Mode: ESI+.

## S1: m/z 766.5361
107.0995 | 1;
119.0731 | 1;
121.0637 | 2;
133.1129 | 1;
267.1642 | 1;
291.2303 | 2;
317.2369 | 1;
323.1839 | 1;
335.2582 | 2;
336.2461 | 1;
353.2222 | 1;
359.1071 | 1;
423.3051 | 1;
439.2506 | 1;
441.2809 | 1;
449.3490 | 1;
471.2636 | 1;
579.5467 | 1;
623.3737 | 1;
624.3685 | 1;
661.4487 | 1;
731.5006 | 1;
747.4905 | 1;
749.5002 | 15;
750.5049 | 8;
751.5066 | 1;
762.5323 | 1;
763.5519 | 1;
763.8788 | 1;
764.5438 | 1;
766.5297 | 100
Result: C39H76NO13+; most likely C39H72O13 as [M+NH4]+. No structure assigned. Confidence 0.77. Elutes at 24.8 min.
Chance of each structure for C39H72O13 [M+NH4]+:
- CCCCCCCCCc1ccc(OCCOCCOCCOCCOCCOCCOCCOCCOCCOCCOCCOCCO)cc1: 48%
- CCCCC(CCCC)c1ccc(OCCOCCOCCOCCOCCOCCOCCOCCOCCOCCOCCOCCO)cc1: 6%
- CCCCCCC(C)(C)c1ccc(OCCOCCOCCOCCOCCOCCOCCOCCOCCOCCOCCOCCO)cc1: 4%
- something else: 42%
Peak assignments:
- 766.5297: C39H76NO13+ precursor
- 749.5002: C39H73O13+ (NH3 lost)
- 661.4487: C35H65O11+
- 449.3490: C24H49O7+
- 353.2222: C27H29+
- 335.2582: C21H35O3+
- 291.2303: C19H31O2+
- 121.0637: C8H9O+

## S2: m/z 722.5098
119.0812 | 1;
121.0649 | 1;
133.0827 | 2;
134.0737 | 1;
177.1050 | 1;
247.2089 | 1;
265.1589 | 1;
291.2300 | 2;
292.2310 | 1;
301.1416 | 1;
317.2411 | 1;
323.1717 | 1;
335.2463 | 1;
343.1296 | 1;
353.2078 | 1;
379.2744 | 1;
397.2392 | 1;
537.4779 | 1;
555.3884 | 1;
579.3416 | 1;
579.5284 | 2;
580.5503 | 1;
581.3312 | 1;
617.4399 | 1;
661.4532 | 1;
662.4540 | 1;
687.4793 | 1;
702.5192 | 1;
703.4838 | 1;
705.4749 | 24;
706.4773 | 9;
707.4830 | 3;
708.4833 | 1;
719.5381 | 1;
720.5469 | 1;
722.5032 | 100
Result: Ion formula probably C37H72NO12+. Confidence 0.80. Elutes at 24.9 min.
Peak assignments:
- 722.5032: C37H72NO12+ precursor
- 705.4749: C37H69O12+ (NH3 lost)
- 353.2078: C23H29O3+
- 291.2300: C19H31O2+

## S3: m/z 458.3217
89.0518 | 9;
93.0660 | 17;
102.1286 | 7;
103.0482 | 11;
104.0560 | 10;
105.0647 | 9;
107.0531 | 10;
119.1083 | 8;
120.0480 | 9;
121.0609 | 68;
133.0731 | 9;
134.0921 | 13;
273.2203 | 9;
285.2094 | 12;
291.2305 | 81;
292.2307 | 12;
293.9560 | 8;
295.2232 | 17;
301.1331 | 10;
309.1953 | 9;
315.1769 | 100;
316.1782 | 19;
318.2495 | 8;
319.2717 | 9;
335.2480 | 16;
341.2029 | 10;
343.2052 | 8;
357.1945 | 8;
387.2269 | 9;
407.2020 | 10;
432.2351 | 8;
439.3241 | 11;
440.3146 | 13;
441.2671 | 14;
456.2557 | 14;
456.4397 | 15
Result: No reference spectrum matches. No confident formula. Low-mass fragments fit 103.0482 C3H7N2O2+, 102.1286 C6H16N+. Elutes at 25.0 min.

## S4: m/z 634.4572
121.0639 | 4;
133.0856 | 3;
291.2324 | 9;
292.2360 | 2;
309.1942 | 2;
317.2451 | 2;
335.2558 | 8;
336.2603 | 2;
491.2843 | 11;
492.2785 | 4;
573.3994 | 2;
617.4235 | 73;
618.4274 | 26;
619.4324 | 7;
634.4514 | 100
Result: Tentatively Nonoxynol-9, CCCCCCCCCc1ccc(OCCOCCOCCOCCOCCOCCOCCOCCOCCO)cc1 (C33H60O10, [M+NH4]+). Confidence 0.53. Elutes at 25.1 min.
Chance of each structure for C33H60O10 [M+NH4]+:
- Nonoxynol-9, CCCCCCCCCc1ccc(OCCOCCOCCOCCOCCOCCOCCOCCOCCO)cc1: 53%
- CCC(C)CCC(CC)c1ccc(OCCOCCOCCOCCOCCOCCOCCOCCOCCO)cc1: 8%
- CCC(C)CC(C)(CC)c1ccc(OCCOCCOCCOCCOCCOCCOCCOCCOCCO)cc1: 7%
- CCCCCCC(C)(C)c1ccc(OCCOCCOCCOCCOCCOCCOCCOCCOCCO)cc1: 3%
- something else: 29%
Peak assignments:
- 634.4514: C33H64NO10+ precursor
- 617.4235: C33H61O10+ (NH3 lost)
- 492.2785: C23H42NO10+
- 491.2843: C24H43O10+
- 335.2558: C21H35O3+
- 291.2324: C19H31O2+
- 133.0856: C6H13O3+
- 121.0639: C8H9O+

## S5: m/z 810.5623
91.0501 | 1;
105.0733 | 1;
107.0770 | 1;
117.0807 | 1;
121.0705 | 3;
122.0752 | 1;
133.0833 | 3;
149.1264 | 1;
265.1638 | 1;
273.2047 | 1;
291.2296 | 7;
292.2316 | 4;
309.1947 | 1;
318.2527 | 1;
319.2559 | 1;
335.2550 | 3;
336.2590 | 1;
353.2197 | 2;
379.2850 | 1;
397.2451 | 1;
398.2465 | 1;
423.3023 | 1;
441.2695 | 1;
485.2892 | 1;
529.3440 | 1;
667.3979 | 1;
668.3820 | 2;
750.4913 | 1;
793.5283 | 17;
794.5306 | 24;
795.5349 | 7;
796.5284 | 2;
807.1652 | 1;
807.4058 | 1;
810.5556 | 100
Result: Tentatively CCCCCCCCCc1ccc(OCCOCCOCCOCCOCCOCCOCCOCCOCCOCCOCCOCCOCCO)cc1 (C41H76O14, [M+NH4]+). Confidence 0.50. Elutes at 25.1 min.
Chance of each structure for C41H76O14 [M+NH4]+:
- CCCCCCCCCc1ccc(OCCOCCOCCOCCOCCOCCOCCOCCOCCOCCOCCOCCOCCO)cc1: 50%
- CCC(C)CCC(CC)c1ccc(OCCOCCOCCOCCOCCOCCOCCOCCOCCOCCOCCOCCOCCO)cc1: 4%
- something else: 46%
Peak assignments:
- 810.5556: C41H80NO14+ precursor
- 793.5283: C41H77O14+ (NH3 lost)
- 668.3820: C31H58NO14+
- 441.2695: C20H41O10+
- 335.2550: C21H35O3+
- 291.2296: C19H31O2+
- 265.1638: C12H25O6+

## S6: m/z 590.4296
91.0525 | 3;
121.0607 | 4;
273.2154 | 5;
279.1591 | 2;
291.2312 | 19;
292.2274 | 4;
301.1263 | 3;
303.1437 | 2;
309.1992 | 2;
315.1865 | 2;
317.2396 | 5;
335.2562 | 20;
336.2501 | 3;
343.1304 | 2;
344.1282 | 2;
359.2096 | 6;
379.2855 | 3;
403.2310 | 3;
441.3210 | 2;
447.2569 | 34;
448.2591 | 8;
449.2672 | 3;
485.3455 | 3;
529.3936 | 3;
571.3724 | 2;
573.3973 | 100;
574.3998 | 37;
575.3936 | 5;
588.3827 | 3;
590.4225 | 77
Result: Ion formula probably C31H60NO9+. Confidence 0.57. Elutes at 25.1 min.
Chance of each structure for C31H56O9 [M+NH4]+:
- CCCCCCCCCc1ccc(OCCOCCOCCOCCOCCOCCOCCOCCO)cc1: 13%
- CCCCCCC(C)(C)c1ccc(OCCOCCOCCOCCOCCOCCOCCOCCO)cc1: 7%
- something else: 80%
Peak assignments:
- 590.4225: C31H60NO9+ precursor
- 573.3973: C31H57O9+ (NH3 lost)
- 447.2569: C22H39O9+
- 291.2312: C19H31O2+

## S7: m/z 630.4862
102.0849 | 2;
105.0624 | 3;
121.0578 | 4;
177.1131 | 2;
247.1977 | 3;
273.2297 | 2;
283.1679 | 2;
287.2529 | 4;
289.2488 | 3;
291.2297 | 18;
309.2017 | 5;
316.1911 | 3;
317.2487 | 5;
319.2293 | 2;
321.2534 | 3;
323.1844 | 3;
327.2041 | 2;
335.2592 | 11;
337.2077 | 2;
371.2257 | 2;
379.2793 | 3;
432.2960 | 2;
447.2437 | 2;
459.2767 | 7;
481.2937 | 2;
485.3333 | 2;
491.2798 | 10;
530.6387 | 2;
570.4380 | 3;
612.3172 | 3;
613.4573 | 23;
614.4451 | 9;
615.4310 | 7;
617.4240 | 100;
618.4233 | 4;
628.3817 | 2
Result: Ion formula probably C31H68NO11+. This scan alone may not settle the call. Some main peaks are unassigned, so the spectrum may be mixed. Elutes at 25.1 min.

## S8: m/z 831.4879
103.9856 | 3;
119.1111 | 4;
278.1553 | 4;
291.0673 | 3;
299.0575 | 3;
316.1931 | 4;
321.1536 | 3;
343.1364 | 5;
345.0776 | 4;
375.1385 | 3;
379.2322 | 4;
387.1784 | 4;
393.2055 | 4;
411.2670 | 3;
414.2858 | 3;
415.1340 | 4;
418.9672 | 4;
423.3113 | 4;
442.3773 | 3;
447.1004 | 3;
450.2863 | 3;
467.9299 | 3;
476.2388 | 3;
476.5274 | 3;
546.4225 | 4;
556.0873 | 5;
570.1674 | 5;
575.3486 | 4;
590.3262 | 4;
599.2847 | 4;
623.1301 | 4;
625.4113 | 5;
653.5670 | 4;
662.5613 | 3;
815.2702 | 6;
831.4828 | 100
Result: C41H76KO14+; most likely C41H76O14 as [M+K]+. No structure assigned. This ion alone may not settle the call. Confidence 0.80. Elutes at 25.1 min.
Peak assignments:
- 831.4828: C41H76KO14+ precursor
- 599.2847: C28H48KO11+
- 575.3486: C28H56KO9+
- 423.3113: C25H43O5+
- 379.2322: C18H35O8+
- 343.1364: C16H23O8+
- 321.1536: C14H25O8+
- 299.0575: C9H15O11+
- 291.0673: C11H15O9+

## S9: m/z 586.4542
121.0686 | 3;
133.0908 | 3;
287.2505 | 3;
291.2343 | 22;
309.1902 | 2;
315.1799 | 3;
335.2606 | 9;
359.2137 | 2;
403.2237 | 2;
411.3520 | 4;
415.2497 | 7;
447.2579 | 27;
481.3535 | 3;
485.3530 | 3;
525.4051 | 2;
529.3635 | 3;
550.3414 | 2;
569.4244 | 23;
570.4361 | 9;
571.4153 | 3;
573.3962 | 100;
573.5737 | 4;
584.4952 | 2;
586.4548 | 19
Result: Ion formula probably C29H64NO10+. This scan alone may not settle the call. Some main peaks are unassigned, so the spectrum may be mixed. Elutes at 25.2 min.

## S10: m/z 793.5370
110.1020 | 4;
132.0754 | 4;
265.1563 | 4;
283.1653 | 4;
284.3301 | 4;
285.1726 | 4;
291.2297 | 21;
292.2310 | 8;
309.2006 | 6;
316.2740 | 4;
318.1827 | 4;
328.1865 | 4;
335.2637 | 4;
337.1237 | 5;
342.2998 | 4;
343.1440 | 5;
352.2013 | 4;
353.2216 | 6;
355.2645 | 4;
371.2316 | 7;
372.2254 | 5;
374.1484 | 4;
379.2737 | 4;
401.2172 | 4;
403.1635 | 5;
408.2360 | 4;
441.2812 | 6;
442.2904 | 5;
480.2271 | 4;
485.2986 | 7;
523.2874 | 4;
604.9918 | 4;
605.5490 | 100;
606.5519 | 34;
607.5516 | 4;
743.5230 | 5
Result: Ion formula probably C41H77O14+. This ion alone may not settle the call. Confidence 0.74. Elutes at 25.2 min.
Peak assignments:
- 485.2986: C22H45O11+
- 441.2812: C24H41O7+
- 401.2172: C20H33O8+
- 371.2316: C27H31O+
- 353.2216: C27H29+
- 343.1440: C27H19+
- 291.2297: C19H31O2+

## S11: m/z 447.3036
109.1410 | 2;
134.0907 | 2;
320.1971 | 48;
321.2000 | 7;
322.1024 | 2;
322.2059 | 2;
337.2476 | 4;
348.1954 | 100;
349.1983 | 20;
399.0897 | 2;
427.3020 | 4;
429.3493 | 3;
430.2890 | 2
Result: Ion formula probably C29H39N2O2+. Confidence 0.58. Elutes at 25.2 min.
Peak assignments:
- 348.1954: C23H26NO2+ (C6H13N lost)
- 320.1971: C22H26NO+

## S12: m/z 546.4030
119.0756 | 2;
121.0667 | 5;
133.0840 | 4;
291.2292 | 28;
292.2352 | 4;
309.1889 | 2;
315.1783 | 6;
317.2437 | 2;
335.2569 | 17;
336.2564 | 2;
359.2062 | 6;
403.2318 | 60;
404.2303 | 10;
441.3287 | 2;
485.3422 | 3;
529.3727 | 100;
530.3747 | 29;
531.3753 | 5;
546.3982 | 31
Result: C29H56NO8+; most likely C29H52O8 as [M+NH4]+. No structure assigned. Likely class: Benzene and substituted derivatives. Confidence 0.89. Elutes at 25.3 min.
Chance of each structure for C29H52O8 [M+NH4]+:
- CCCCCCC(C)(C)c1ccc(OCCOCCOCCOCCOCCOCCOCCO)cc1: 8%
- CCCCCCCCCc1ccc(OCCOCCOCCOCCOCCOCCOCCO)cc1: 5%
- something else: 87%
Peak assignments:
- 546.3982: C29H56NO8+ precursor
- 529.3727: C29H53O8+ (NH3 lost)
- 404.2303: C19H34NO8+
- 403.2318: C20H35O8+
- 359.2062: C18H31O7+
- 315.1783: C16H27O6+
- 291.2292: C19H31O2+

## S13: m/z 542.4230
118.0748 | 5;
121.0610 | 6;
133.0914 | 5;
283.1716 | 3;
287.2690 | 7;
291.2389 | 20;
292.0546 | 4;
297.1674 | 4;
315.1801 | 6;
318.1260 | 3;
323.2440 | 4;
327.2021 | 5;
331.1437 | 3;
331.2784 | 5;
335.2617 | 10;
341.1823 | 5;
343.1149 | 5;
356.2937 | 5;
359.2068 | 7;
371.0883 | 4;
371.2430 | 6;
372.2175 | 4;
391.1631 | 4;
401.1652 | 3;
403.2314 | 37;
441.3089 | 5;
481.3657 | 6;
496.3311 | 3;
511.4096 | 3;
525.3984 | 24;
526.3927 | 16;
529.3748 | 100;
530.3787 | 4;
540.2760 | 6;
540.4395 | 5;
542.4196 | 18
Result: Ion formula probably C27H60NO9+. This scan alone may not settle the call. Some main peaks are unassigned, so the spectrum may be mixed. Elutes at 25.3 min.

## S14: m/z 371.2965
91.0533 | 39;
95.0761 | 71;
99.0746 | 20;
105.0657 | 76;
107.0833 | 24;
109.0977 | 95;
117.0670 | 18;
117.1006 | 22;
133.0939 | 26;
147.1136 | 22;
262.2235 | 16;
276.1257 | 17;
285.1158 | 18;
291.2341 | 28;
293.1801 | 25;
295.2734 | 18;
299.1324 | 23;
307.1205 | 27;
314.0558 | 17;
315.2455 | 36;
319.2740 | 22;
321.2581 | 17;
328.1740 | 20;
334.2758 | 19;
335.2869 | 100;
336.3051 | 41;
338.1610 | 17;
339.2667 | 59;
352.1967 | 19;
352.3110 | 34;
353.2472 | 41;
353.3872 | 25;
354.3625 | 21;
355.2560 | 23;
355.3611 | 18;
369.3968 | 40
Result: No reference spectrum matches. No confident formula. Precursor loses CH4O to 339.2667. Low-mass fragments fit 117.1006 C5H13N2O+. Elutes at 25.4 min.

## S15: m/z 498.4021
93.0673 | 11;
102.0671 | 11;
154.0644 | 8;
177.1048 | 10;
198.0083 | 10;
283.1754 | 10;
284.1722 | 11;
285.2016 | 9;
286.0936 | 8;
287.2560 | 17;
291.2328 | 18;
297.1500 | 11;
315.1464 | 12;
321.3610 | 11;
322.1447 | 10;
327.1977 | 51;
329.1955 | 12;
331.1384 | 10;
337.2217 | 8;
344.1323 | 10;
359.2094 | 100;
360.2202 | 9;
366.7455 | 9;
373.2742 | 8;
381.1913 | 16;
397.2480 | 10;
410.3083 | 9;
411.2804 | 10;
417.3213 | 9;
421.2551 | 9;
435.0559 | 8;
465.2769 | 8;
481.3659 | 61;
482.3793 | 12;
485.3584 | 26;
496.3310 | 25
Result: Ion formula probably C25H56NO8+. This scan alone may not settle the call. Some main peaks are unassigned, so the spectrum may be mixed. Elutes at 25.4 min.

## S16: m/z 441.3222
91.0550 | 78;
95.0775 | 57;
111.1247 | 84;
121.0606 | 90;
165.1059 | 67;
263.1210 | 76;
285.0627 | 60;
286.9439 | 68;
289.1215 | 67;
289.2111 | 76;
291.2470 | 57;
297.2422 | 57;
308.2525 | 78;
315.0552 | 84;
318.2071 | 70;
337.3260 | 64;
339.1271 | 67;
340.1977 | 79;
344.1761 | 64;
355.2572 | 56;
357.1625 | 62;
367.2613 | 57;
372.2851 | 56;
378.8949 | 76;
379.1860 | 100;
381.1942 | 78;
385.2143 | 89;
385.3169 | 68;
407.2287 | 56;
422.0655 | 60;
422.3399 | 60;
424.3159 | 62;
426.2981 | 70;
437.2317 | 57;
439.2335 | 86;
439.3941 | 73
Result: Ion formula probably C25H45O6+. This ion alone may not settle the call. Some main peaks are unassigned, so the spectrum may be mixed. Elutes at 25.4 min.

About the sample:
Species: Streptomyces
Instrument: micrOTOF-Q II
Preparation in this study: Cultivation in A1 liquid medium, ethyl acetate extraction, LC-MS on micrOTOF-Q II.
Material: bacterial culture extract
Extract: ethyl acetate
Method: micrOTOF-Q II
Strain: BRB-033
Medium: A1 liquid medium
Data set: Marine Bacteria from Sao / Brazil
Accession: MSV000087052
